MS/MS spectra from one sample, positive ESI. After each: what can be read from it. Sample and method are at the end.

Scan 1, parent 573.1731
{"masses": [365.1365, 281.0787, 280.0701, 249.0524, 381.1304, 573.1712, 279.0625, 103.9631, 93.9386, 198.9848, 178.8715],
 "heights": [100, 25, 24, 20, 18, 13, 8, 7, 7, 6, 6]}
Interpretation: Candidate ion formulas, none certain: C30H30NaO10+ (score 0.69, explains 81%). Top candidate: [M+Na]+ of C30H30O10. Retention time: 8.7 min.

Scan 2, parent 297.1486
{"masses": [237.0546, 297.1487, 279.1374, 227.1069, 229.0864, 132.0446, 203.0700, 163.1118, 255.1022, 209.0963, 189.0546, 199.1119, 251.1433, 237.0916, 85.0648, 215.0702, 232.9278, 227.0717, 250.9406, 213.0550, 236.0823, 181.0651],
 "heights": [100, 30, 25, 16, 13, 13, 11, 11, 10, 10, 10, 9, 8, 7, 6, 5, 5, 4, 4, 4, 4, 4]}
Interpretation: Best ion formula, uncertain: C19H21O3+. Retention time: 8.8 min.

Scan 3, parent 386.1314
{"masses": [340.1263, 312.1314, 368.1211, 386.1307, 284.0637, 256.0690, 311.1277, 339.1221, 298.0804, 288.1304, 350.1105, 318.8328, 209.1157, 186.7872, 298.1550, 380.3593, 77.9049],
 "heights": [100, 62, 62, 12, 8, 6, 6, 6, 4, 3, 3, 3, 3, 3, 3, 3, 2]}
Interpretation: Tentatively Sarafloxacin, O=C(O)c1cn(-c2ccc(F)cc2)c2cc(N3CCNCC3)c(F)cc2c1=O or a related isomer (C20H17F2N3O3, [M+H]+). Retention time: 8.9 min.
Chance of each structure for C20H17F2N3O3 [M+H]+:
0.45 Sarafloxacin, O=C(O)c1cn(-c2ccc(F)cc2)c2cc(N3CCNCC3)c(F)cc2c1=O
0.55 not listed

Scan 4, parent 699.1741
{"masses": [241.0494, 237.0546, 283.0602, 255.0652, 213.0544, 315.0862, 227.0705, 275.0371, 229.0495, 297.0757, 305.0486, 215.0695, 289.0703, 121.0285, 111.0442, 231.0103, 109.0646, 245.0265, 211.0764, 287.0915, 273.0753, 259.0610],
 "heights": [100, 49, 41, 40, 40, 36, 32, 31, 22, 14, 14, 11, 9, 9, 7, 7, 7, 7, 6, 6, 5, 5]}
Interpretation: [M+H]+ of C34H34O14S, probably COC(=O)CC1CC2(SC34CC(CC(=O)OC)OC(C)C3(O)C(=O)c3c(O)cccc3C4=O)C(=O)c3cccc(O)c3C(=O)C2(O)C(C)O1. Class: Naphthopyrans. Retention time: 8.9 min.
Chance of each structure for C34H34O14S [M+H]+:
0.81 COC(=O)CC1CC2(SC34CC(CC(=O)OC)OC(C)C3(O)C(=O)c3c(O)cccc3C4=O)C(=O)c3cccc(O)c3C(=O)C2(O)C(C)O1
0.19 not listed

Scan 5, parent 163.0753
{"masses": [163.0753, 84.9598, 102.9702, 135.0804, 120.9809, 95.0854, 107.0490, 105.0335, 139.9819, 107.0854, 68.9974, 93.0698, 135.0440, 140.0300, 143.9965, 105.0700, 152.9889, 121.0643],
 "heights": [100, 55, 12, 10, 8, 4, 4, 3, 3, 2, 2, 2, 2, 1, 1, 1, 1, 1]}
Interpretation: Best ion formula, uncertain: C10H11O2+. This scan alone may not settle the call. Retention time: 9.0 min.

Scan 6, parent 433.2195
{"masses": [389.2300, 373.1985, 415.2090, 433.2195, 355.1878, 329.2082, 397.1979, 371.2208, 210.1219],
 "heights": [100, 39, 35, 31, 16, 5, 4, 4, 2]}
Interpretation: Tentatively CC(=O)OC(CCCCCCCCCC(C)O)Cc1cc(O)cc(O)c1C(=O)O or a related isomer (C22H34O7, [M+Na]+). Retention time: 9.0 min.
Chance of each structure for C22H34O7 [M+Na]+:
0.25 CC(=O)OC(CCCCCCCCCC(C)O)Cc1cc(O)cc(O)c1C(=O)O
0.75 not listed

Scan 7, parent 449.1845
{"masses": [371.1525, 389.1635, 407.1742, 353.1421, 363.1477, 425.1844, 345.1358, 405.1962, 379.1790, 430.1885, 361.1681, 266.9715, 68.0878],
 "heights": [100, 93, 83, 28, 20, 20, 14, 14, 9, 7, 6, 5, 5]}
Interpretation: Candidate ion formulas, none certain: C20H33O9S+ (score 0.46, explains 83%). Neutral losses: C2H2O to 407.1742, C2H4O2 to 389.1635. Retention time: 9.0 min.

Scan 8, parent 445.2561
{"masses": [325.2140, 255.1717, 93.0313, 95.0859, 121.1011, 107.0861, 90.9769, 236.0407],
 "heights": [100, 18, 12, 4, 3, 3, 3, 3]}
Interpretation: Best ion formula, uncertain: C24H38NaO6+. Retention time: 9.1 min.

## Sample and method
Mass spectrometer: Q Exactive
Preparation in this study: Natural product library plates analysed by LC-MS/MS, Q Exactive, positive ionisation mode.
Method: Q Exactive, positive mode
Material: natural product library plate
Project: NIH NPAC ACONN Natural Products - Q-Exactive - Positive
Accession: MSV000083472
